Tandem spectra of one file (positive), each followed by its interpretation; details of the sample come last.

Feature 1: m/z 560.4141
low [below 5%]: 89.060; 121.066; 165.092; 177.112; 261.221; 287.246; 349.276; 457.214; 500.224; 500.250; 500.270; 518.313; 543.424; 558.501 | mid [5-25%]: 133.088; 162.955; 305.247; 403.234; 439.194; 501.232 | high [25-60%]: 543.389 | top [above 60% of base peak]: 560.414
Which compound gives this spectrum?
Ion C30H58NO8+, likely [M+NH4]+ of C30H54O8; structure open. Estimated probability 0.88. Retention time: 1.7 min.
Ranked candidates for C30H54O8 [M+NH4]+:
- CCCCCCCCCCc1ccc(OCCOCCOCCOCCOCCOCCOCCO)cc1 (in silico) 0.17
- not listed 0.83
Peak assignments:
- 560.414 precursor
- 543.389 C30H55O8+ (NH3 lost)
- 403.234 C20H35O8+ (C10H23N lost)
- 305.247 C20H33O2+
- 261.221 C18H29O+
- 165.092 C10H13O2+
- 121.066 C8H9O+

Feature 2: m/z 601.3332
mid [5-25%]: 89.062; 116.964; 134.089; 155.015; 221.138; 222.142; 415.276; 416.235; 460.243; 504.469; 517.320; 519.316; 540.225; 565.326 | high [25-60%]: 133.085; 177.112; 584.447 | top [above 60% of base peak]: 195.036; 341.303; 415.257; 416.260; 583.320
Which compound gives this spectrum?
Likely the lipid LPI 18:0 (C27H53O12P, [M+H]+). Estimated probability 0.70. Retention time: 1.7 min.
Peak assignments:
- 583.320 C27H52O11P+ (H2O lost)
- 341.303 C21H41O3+
- 221.138 C10H21O5+
- 177.112 C8H17O4+
- 133.085 C6H13O3+

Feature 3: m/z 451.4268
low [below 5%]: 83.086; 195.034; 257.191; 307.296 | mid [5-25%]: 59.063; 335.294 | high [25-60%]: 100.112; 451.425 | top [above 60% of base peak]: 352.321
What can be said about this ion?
By mass alone: 100.112 C6H14N+. Formula candidates: C28H55N2O2+ 0.47. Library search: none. Retention time: 2.1 min.

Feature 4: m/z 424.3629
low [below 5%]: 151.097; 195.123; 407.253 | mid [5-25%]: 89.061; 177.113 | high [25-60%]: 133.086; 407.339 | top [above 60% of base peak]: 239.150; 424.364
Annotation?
[M+NH4]+ of C22H46O6; probably Laureth-5, CCCCCCCCCCCCOCCOCCOCCOCCOCCO or a near isomer. Estimated probability 0.78. Retention time: 1.7 min.
Ranked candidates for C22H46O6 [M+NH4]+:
- Laureth-5, CCCCCCCCCCCCOCCOCCOCCOCCOCCO 0.78
- CCCCCCCCCCC(C)OCCOCCOCCOCCOCCO 0.04
- not listed 0.18
Peak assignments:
- 424.364 precursor
- 407.339 C22H47O6+ (NH3 lost)
- 239.150 C10H23O6+ (C12H27N lost)

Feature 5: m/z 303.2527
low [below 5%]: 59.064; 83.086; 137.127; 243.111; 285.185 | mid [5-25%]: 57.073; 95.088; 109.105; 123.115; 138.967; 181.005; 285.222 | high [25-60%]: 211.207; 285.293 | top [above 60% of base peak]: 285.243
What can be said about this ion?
A weak lead: MG 14:0, C17H34O4, [M+H]+. Estimated probability 0.59. Retention time: 1.9 min.
Peak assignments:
- 285.243 C17H33O3+ (H2O lost)
- 211.207 C14H27O+ (C3H8O3 lost)

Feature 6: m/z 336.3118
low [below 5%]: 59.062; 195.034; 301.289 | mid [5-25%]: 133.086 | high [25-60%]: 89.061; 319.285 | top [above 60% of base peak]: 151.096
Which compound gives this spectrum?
Tentatively Triethylene Glycol Monododecyl Ether, CCCCCCCCCCCCOCCOCCOCCO or a related isomer (C18H38O4, [M+NH4]+). Class: Organooxygen compounds. This scan alone may not settle the call. Estimated probability 0.59. Retention time: 1.9 min.
Ranked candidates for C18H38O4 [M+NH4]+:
- Triethylene Glycol Monododecyl Ether, CCCCCCCCCCCCOCCOCCOCCO 0.59
- 2-[2-[2-(10-methylundecoxy)ethoxy]ethoxy]ethanol, CC(C)CCCCCCCCCOCCOCCOCCO 0.05
- 2-[2-[2-(3-methylundecoxy)ethoxy]ethoxy]ethanol, CCCCCCCCC(C)CCOCCOCCOCCO 0.04
- 2-[2-[2-(9-methylundecoxy)ethoxy]ethoxy]ethanol, CCC(C)CCCCCCCCOCCOCCOCCO 0.03
- not listed 0.29
Peak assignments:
- 319.285 C18H39O4+ (NH3 lost)
- 151.096 C6H15O4+ (C12H27N lost)

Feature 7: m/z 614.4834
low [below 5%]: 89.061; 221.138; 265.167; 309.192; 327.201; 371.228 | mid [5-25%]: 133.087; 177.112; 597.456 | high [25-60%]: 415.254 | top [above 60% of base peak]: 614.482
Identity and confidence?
Ion C31H68NO10+, likely [M+NH4]+ of C31H64O10; structure open. Estimated probability 0.85. Retention time: 2.0 min.
Ranked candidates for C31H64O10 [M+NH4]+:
- CCCCCCCCCCCCCOCCOCCOCCOCCOCCOCCOCCOCCOCCO 0.05
- CCCCCCCC(CCCCC)OCCOCCOCCOCCOCCOCCOCCOCCOCCO 0.05
- CCCCCCCCCCCC(C)OCCOCCOCCOCCOCCOCCOCCOCCOCCO (in silico) 0.03
- not listed 0.87
Peak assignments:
- 614.482 precursor
- 597.456 C31H65O10+ (NH3 lost)
- 415.254 C18H39O10+ (C13H29N lost)
- 371.228 C16H35O9+
- 221.138 C10H21O5+
- 177.112 C8H17O4+
- 133.087 C6H13O3+
- 89.061 C4H9O2+

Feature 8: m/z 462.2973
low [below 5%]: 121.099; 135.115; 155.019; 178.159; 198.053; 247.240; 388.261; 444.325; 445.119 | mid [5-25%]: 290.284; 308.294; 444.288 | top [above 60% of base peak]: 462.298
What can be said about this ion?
A weak lead: LPE O-18:3, C23H44NO6P, [M+H]+. This ion alone may not settle the call. Estimated probability 0.63. Retention time: 1.7 min.
Peak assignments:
- 462.298 precursor
- 444.288 C23H43NO5P+ (H2O lost)
- 388.261 C20H39NO4P+ (C3H6O2 lost)
- 308.294 C20H38NO+ (C3H7O5P lost)
- 290.284 C20H36N+ (C3H9O6P lost)
- 198.053 C5H13NO5P+

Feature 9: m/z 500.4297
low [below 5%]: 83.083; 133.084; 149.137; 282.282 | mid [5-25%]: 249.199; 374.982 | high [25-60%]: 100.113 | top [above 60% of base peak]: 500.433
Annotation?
Best ion formula, uncertain: C29H58NO5+. Estimated probability 0.78. Retention time: 2.1 min.
Peak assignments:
- 500.433 precursor
- 282.282 C18H36NO+
- 100.113 C6H14N+

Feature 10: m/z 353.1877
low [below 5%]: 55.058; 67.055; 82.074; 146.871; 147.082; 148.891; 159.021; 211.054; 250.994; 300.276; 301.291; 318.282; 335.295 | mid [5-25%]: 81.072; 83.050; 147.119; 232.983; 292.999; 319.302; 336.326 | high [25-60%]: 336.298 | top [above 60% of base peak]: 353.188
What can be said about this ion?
By mass alone: 83.050 C5H7O+, 67.055 C5H7+. No confident formula. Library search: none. Retention time: 2.1 min.

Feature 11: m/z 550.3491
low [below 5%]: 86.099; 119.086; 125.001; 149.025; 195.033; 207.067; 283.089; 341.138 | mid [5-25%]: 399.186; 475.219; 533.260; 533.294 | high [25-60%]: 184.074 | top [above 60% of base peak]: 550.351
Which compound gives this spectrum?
Formula candidates: C27H53NO8P+ 0.11. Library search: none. Retention time: 1.9 min.

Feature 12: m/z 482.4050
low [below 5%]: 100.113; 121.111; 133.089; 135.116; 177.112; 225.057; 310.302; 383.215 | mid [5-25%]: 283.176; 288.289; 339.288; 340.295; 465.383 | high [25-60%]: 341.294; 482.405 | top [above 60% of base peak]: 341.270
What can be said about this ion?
Best ion formula, uncertain: C25H56NO7+. The call may need more than this one scan. Much of the strong signal is not assigned to this ion. Retention time: 1.7 min.

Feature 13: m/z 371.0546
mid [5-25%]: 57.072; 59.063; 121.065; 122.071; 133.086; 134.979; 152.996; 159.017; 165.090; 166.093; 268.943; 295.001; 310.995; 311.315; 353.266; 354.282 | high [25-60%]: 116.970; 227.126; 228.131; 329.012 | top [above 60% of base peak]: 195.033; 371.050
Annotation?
Likely metal adduct ion. This scan alone may not settle the call. Estimated probability 0.74. Retention time: 1.7 min.

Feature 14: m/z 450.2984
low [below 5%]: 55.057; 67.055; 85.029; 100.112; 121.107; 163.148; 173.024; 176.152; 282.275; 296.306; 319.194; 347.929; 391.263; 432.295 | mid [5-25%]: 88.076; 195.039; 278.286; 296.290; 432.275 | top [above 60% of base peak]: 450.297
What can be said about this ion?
Best ion formula, uncertain: C22H45NO6P+. This scan alone may not settle the call. Estimated probability 0.76. Retention time: 1.9 min.
Peak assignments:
- 450.297 precursor
- 391.263 C20H40O5P+ (C2H5NO lost)
- 278.286 C19H36N+ (C3H9O6P lost)
- 163.148 C12H19+
- 100.112 C6H14N+
- 88.076 C4H10NO+
- 85.029 C4H5O2+
- 67.055 C5H7+

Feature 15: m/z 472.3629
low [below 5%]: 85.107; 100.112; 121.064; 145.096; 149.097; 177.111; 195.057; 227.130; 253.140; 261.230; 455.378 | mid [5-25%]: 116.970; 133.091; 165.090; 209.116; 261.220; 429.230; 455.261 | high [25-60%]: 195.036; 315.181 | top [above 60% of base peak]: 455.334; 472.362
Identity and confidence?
Ion C26H50NO6+, likely [M+NH4]+ of C26H46O6; structure open. This scan alone may not settle the call. Estimated probability 0.91. Retention time: 1.9 min.
Peak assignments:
- 472.362 precursor
- 455.334 C26H47O6+ (NH3 lost)
- 315.181 C16H27O6+ (C10H23N lost)
- 209.116 C12H17O3+
- 149.097 C10H13O+

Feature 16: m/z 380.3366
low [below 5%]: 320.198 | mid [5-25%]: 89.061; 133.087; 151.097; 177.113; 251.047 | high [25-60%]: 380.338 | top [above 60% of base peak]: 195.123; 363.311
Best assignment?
[M+NH4]+ of C20H42O5; probably 3,6,9,12-Tetraoxatetracosan-1-ol, CCCCCCCCCCCCOCCOCCOCCOCCO or a near isomer. Class: Organooxygen compounds. Estimated probability 0.79. Retention time: 1.9 min.
Ranked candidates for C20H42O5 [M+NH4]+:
- 3,6,9,12-Tetraoxatetracosan-1-ol, CCCCCCCCCCCCOCCOCCOCCOCCO 0.79
- 2-[2-[2-[2-(3-methylundecoxy)ethoxy]ethoxy]ethoxy]ethanol, CCCCCCCCC(C)CCOCCOCCOCCOCCO 0.04
- not listed 0.17
Peak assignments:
- 380.338 precursor
- 363.311 C20H43O5+ (NH3 lost)
- 195.123 C8H19O5+ (C12H27N lost)
- 151.097 C6H15O4+

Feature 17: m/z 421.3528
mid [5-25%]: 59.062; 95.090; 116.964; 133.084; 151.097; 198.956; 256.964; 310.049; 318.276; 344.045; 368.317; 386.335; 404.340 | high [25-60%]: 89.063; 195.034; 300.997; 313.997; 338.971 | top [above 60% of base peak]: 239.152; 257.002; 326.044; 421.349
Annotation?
Best ion formula, uncertain: C23H49O6+. This scan alone may not settle the call. Much of the strong signal is not assigned to this ion. Retention time: 2.1 min.

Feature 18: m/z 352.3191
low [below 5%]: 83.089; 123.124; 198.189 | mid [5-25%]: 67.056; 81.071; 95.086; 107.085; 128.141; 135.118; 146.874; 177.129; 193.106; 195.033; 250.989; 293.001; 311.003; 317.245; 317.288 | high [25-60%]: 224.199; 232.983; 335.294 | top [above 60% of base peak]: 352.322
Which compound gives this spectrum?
Best ion formula, uncertain: C22H42NO2+. Retention time: 1.9 min.

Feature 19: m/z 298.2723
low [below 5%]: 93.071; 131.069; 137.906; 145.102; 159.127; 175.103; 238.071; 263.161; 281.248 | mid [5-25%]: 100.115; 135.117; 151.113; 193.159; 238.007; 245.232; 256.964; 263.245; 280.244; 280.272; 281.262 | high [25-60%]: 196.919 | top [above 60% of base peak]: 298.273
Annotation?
Best ion formula, uncertain: C18H36NO2+. Retention time: 2.0 min.

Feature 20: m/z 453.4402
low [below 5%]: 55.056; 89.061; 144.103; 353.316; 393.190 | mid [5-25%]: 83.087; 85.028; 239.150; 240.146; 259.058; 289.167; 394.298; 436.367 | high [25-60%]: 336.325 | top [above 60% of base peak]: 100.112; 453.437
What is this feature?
Best ion formula, uncertain: C28H57N2O2+. Estimated probability 0.53. Retention time: 2.0 min.
Peak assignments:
- 453.437 precursor
- 353.316 C21H41N2O2+ (C7H16 lost)
- 336.325 C22H42NO+ (C6H15NO lost)
- 100.112 C6H14N+
- 85.028 C4H5O2+
- 83.087 C6H11+

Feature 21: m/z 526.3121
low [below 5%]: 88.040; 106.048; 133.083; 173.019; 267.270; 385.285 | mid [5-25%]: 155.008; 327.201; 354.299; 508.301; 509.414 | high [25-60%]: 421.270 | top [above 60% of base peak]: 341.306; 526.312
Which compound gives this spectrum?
A weak lead: LPS 18:0, C24H48NO9P, [M+H]+. Estimated probability 0.65. Retention time: 1.7 min.
Peak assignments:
- 526.312 precursor
- 508.301 C24H47NO8P+ (H2O lost)
- 421.270 C21H42O6P+ (C3H7NO3 lost)
- 354.299 C21H40NO3+ (C3H9O6P lost)
- 341.306 C21H41O3+ (C3H8NO6P lost)

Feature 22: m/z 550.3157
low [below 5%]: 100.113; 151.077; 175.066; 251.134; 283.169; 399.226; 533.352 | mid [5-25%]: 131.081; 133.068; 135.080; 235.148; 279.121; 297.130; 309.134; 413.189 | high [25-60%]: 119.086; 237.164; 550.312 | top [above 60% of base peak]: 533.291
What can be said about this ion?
Losses from the precursor: NH3 to 533.291. By mass alone: 131.081 C5H11N2O2+, 119.086 C9H11+. Formula candidates: C23H42F2N7O6+ 0.47. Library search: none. Retention time: 1.7 min.

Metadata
Source: Mus musculus
Genotype: ob/+ heterozygote
Treatment: control diet
Material: sciatic nerve
Method: QTOF positive mode
Time: 36 weeks of age
Strain: BTBR
Study: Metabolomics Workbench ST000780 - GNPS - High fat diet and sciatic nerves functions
